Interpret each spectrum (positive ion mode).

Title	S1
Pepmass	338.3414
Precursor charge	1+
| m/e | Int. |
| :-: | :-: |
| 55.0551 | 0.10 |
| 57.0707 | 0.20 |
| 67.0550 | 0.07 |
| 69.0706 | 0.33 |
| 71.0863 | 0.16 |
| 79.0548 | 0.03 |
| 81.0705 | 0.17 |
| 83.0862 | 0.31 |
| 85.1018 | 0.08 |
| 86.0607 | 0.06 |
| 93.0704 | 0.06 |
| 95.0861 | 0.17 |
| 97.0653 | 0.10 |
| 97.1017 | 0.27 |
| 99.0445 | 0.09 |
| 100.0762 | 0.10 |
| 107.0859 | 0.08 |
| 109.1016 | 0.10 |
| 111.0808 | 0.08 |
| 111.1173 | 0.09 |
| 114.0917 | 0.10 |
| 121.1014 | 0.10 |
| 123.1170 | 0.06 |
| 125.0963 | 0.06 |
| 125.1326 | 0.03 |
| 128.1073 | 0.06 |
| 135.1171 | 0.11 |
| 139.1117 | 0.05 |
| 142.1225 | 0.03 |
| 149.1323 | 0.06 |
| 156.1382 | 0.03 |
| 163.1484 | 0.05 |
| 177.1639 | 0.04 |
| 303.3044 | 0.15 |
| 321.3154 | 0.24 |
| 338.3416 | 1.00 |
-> C22H44NO+; most likely C22H43NO as [M+H]+. No structure assigned. Likely class: Fatty Acyls. It comes off at 190 s. CE 35.
Fragment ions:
338.3416 = C22H44NO+ (precursor)
321.3154 = C22H41O+ (loss of NH3)
177.1639 = C13H21+
163.1484 = C12H19+
156.1382 = C9H18NO+
149.1323 = C11H17+
142.1225 = C8H16NO+
139.1117 = C9H15O+
135.1171 = C10H15+
128.1073 = C7H14NO+
125.1326 = C9H17+
125.0963 = C8H13O+
123.1170 = C9H15+
121.1014 = C9H13+
114.0917 = C6H12NO+
111.1173 = C8H15+
111.0808 = C7H11O+
109.1016 = C8H13+
107.0859 = C8H11+
100.0762 = C5H10NO+
97.1017 = C7H13+
97.0653 = C6H9O+
95.0861 = C7H11+
93.0704 = C7H9+
86.0607 = C4H8NO+
85.1018 = C6H13+
83.0862 = C6H11+
81.0705 = C6H9+
79.0548 = C6H7+
71.0863 = C5H11+
69.0706 = C5H9+
67.0550 = C5H7+
57.0707 = C4H9+
55.0551 = C4H7+

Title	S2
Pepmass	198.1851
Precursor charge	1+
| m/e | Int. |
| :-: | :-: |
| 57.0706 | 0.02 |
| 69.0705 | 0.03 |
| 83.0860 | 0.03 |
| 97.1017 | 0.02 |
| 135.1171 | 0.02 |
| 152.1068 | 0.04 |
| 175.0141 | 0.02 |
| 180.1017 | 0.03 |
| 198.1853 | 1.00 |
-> Ion formula C12H24NO+; adduct and structure open. The spectrum may be mixed. It comes off at 173 s. CE 35.
Candidates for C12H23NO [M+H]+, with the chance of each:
Azacyclotridecan-2-one, O=C1CCCCCCCCCCCN1: 0.18
not listed: 0.82
Fragment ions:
198.1853 = C12H24NO+ (precursor)
135.1171 = C10H15+ (loss of C2H9NO)
97.1017 = C7H13+
83.0860 = C6H11+
69.0705 = C5H9+
57.0706 = C4H9+

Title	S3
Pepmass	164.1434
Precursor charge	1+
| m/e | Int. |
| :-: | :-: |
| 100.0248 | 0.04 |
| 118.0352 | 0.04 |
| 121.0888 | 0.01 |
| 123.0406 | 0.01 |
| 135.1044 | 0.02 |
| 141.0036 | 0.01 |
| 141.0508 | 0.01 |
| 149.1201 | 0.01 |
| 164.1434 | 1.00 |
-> Tentative composition C11H18N+. It comes off at 160 s. CE 35.

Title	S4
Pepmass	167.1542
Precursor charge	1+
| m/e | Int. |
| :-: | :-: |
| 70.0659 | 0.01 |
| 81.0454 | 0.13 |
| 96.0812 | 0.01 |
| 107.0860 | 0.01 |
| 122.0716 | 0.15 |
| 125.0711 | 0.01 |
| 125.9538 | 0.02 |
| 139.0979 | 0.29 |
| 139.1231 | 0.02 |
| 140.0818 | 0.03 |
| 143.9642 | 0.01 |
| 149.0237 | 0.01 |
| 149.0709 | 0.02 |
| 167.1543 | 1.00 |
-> Ion formula C10H19N2+; adduct and structure open. Another ion of the same compound would help confirm this. The spectrum may be mixed. It comes off at 179 s. CE 35.

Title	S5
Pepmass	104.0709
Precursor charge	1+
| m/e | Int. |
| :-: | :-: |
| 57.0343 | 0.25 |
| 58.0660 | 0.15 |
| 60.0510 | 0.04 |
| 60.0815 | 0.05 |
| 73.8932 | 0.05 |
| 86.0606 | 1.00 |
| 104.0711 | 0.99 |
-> Likely 3-aminoisobutanoic acid, CC(CN)C(=O)O (C4H9NO2, [M+H]+). It comes off at 192 s. CE 35.
Candidates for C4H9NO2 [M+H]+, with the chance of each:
3-aminoisobutanoic acid, CC(CN)C(=O)O: 0.80
not listed: 0.20
Fragment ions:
104.0711 = C4H10NO2+ (precursor)
86.0606 = C4H8NO+ (loss of H2O)
60.0815 = C3H10N+ (loss of CO2)
58.0660 = C3H8N+ (loss of CH2O2)
57.0343 = C3H5O+ (loss of CH5NO)

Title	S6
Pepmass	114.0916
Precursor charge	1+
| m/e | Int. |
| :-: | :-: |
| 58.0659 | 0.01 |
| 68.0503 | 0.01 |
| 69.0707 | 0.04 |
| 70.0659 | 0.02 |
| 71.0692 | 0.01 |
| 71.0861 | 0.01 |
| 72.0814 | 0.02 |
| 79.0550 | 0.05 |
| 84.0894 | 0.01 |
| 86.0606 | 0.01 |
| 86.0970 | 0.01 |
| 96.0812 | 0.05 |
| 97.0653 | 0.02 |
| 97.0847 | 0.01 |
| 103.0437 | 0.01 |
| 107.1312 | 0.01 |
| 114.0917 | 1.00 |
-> Tentatively Caprolactam, OC1=NCCCCC1 (C6H11NO, [M+H]+). It comes off at 177 s. CE 35.
Candidates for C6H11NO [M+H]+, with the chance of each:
Caprolactam, OC1=NCCCCC1: 0.70
not listed: 0.30
Fragment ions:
114.0917 = C6H12NO+ (precursor)
97.0653 = C6H9O+ (loss of NH3)
96.0812 = C6H10N+ (loss of H2O)
86.0970 = C5H12N+ (loss of CO)
86.0606 = C4H8NO+ (loss of C2H4)
79.0550 = C6H7+ (loss of H2O + NH3)
72.0814 = C4H10N+ (loss of C2H2O)
71.0861 = C5H11+ (loss of HNCO)
70.0659 = C4H8N+ (loss of C2H4O)
69.0707 = C5H9+ (loss of CH3NO)
68.0503 = C4H6N+ (loss of C2H6O)
58.0659 = C3H8N+ (loss of C3H4O)

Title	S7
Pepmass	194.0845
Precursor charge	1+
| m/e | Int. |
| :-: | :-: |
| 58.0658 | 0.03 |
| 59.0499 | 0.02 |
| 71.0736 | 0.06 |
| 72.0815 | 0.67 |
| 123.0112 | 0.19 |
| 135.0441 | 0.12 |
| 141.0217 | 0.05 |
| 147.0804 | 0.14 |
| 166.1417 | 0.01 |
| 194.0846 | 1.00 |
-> Tentative composition C7H16NO3S+. It comes off at 169 s. CE 35.
Fragment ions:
194.0846 = C7H16NO3S+ (precursor)
123.0112 = C3H7O3S+ (loss of C4H9N)
72.0815 = C4H10N+
58.0658 = C3H8N+

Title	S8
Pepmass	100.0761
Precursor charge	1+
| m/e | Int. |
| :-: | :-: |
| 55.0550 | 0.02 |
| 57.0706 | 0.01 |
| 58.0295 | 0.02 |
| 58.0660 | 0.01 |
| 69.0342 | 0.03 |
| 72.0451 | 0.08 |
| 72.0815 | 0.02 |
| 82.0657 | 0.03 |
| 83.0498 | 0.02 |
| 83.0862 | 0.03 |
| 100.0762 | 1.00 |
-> C5H10NO+; most likely C5H9NO as [M+H]+. No structure assigned. It comes off at 182 s. CE 35.
Candidates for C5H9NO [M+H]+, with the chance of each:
Butyl isocyanate, CCCCN=C=O: 0.17
4-ethylazetidin-2-one, CCC1CC(=O)N1: 0.07
not listed: 0.76
Fragment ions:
100.0762 = C5H10NO+ (precursor)
83.0498 = C5H7O+ (loss of NH3)
82.0657 = C5H8N+ (loss of H2O)
72.0815 = C4H10N+ (loss of CO)
72.0451 = C3H6NO+ (loss of C2H4)
69.0342 = C4H5O+ (loss of CH5N)
58.0660 = C3H8N+ (loss of C2H2O)
58.0295 = C2H4NO+ (loss of C3H6)
57.0706 = C4H9+ (loss of HNCO)
55.0550 = C4H7+ (loss of CH3NO)

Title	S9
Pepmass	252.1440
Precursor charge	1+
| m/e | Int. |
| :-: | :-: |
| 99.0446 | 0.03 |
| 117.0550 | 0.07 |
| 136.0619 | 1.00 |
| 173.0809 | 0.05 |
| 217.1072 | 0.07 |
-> Ion formula C10H22NO6+; adduct and structure open. This scan alone may not settle the call. It comes off at 191 s. CE 35.

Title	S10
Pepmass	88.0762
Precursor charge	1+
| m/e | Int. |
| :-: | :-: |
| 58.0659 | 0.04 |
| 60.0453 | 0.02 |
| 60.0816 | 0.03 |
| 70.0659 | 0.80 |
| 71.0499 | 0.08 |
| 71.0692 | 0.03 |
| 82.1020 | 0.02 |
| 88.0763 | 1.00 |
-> C4H10NO+; most likely C4H9NO as [M+H]+. No structure assigned. It comes off at 161 s. CE 35.
Candidates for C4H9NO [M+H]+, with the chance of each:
2-methylazetidin-2-ol, CC1(O)CCN1: 0.04
3-aminobut-3-en-2-ol, C=C(N)C(C)O: 0.04
1-imino-2-methylpropan-2-ol, CC(C)(O)C=N: 0.03
not listed: 0.89
Fragment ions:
88.0763 = C4H10NO+ (precursor)
71.0499 = C4H7O+ (loss of NH3)
70.0659 = C4H8N+ (loss of H2O)
60.0816 = C3H10N+ (loss of CO)
58.0659 = C3H8N+ (loss of CH2O)

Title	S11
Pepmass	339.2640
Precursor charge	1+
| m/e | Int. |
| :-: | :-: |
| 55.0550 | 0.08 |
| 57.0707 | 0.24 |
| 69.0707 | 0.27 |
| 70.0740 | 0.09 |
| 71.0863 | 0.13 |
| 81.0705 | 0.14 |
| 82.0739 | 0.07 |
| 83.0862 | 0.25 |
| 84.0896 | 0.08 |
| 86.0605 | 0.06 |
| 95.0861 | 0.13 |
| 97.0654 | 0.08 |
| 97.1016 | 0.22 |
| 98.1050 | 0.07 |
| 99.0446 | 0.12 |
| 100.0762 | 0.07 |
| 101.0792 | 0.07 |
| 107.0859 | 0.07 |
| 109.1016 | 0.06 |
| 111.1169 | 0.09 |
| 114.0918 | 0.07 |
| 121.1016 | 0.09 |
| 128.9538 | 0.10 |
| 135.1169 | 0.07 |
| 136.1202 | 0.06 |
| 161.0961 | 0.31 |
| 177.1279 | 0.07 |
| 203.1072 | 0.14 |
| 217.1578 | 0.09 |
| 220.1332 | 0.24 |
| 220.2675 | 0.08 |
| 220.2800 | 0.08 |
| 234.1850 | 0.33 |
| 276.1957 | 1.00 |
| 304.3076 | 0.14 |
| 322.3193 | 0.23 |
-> By mass alone: 135.1169 C10H15+, 121.1016 C9H13+, 114.0918 C6H12NO+, 111.1169 C8H15+, 109.1016 C8H13+, 107.0859 C8H11+, 100.0762 C5H10NO+, 99.0446 C5H7O2+, 97.1016 C7H13+, 97.0654 C6H9O+, 95.0861 C7H11+, 86.0605 C4H8NO+, 83.0862 C6H11+, 81.0705 C6H9+, 71.0863 C5H11+. No formula scored well. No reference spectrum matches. It comes off at 196 s. CE 35.

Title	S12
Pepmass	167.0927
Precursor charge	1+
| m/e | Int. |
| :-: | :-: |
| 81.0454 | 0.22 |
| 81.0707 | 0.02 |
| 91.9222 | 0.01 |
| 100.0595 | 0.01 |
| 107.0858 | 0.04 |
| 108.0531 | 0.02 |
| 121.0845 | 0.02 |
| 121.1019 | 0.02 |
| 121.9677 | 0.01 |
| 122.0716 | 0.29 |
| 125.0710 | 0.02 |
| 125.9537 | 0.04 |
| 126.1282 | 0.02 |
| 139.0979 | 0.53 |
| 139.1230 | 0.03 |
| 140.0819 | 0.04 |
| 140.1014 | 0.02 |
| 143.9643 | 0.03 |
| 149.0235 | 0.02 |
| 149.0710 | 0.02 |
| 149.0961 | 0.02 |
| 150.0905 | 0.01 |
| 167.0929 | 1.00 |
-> Tentatively 4-amino-5-formamidomethyl-2-methylpyrimidine, Cc1ncc(CNC=O)c(N)n1 (C7H10N4O, [M+H]+). The spectrum may be mixed. It comes off at 180 s. CE 35.
Candidates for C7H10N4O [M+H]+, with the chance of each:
4-amino-5-formamidomethyl-2-methylpyrimidine, Cc1ncc(CNC=O)c(N)n1: 0.63
N-[(Z)-3-(2-amino-1H-imidazol-5-yl)prop-2-enyl]formamide, Nc1ncc(C=CCNC=O)[nH]1: 0.03
not listed: 0.34
Fragment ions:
167.0929 = C7H11N4O+ (precursor)
140.0819 = C6H10N3O+ (loss of HCN)
139.0979 = C6H11N4+ (loss of CO)
125.0710 = C6H9N2O+ (loss of CH2N2)
122.0716 = C6H8N3+ (loss of CH3NO)
81.0454 = C4H5N2+ (loss of C3H6N2O)

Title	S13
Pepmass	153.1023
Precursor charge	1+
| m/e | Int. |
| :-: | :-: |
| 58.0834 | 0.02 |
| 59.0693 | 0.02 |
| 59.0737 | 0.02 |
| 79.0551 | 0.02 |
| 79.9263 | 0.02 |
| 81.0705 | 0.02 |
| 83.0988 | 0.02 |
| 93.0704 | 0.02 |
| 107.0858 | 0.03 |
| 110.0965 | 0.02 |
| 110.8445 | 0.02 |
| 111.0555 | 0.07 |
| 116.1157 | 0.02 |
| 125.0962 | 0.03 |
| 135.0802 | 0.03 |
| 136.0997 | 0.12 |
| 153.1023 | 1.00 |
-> Tentative composition C8H13N2O+. It comes off at 197 s. CE 35.
Candidates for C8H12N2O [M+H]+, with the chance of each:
5-methyl-4-(2-methylcyclopropyl)-1,3-oxazol-2-amine, Cc1oc(N)nc1C1CC1C: 0.10
not listed: 0.90
Fragment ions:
153.1023 = C8H13N2O+ (precursor)
136.0997 = C8H12N2+•
111.0555 = C5H7N2O+ (loss of C3H6)
110.0965 = C7H12N+ (loss of HNCO)
93.0704 = C7H9+ (loss of CH4N2O)
81.0705 = C6H9+ (loss of C2H4N2O)
79.0551 = C6H7+ (loss of C2H6N2O)

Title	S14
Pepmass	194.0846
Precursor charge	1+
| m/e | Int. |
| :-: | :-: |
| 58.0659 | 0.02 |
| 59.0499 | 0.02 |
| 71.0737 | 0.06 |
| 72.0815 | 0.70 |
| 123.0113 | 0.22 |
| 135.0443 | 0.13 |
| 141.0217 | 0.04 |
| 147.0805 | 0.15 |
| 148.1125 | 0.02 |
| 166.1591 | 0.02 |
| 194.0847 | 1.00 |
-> Tentative composition C7H16NO3S+. It comes off at 195 s. CE 35.
Fragment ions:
194.0847 = C7H16NO3S+ (precursor)
123.0113 = C3H7O3S+ (loss of C4H9N)
72.0815 = C4H10N+

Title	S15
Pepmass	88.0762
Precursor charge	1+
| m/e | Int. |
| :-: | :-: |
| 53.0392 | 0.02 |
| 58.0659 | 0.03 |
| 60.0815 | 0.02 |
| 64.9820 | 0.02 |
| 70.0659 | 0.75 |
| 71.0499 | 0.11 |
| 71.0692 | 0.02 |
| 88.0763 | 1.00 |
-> Precursor loses NH3 to 71.0499, H2O to 70.0659. By mass alone: 71.0499 C4H7O+, 70.0659 C4H8N+. No formula scored well. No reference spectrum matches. It comes off at 195 s. CE 35.

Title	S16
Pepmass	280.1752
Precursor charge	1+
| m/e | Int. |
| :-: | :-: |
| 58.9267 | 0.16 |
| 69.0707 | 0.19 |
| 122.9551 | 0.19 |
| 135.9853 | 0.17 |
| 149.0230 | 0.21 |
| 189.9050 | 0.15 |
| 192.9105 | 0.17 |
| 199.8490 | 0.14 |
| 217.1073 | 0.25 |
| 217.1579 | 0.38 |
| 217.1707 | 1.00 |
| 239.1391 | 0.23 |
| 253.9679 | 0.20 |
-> Tentative composition C12H26NO6+. This scan alone may not settle the call. Much of the strong signal is not assigned to this ion. It comes off at 167 s. CE 35.

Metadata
MS platform: Q Exactive
Treatment: 13C7,15N-labelled homarine
Dose: 90 nM
Method: HILIC positive mode DDA
Setting: Puget Sound seawater, 8 m depth, summer
Latitude and longitude as deposited: 48.15 N, 123.01 W
Time: 24 hours
Material: marine particulate matter on filter
Project: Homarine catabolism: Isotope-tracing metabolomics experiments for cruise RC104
